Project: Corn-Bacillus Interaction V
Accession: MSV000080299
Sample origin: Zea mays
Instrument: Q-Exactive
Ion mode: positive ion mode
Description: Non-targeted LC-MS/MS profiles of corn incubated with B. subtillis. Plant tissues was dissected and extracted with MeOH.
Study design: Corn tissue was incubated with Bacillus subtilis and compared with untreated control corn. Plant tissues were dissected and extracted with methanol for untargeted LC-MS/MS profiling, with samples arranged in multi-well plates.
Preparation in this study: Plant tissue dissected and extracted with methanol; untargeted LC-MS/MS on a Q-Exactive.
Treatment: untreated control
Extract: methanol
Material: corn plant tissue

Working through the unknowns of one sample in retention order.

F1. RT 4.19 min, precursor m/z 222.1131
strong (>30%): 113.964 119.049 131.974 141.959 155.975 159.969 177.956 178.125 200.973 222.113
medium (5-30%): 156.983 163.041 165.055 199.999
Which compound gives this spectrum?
Ion formula probably C12H16NO3+. This scan alone may not settle the call. Some main peaks are unassigned, so the spectrum may be mixed.

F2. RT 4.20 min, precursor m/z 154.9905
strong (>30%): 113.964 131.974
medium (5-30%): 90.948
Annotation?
Likely inorganic or metal-containing ion.

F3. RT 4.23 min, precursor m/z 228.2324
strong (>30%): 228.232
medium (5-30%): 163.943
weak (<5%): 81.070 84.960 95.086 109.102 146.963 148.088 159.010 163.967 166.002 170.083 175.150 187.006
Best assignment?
Ion formula C14H30NO+; adduct and structure open. This scan alone may not settle the call.
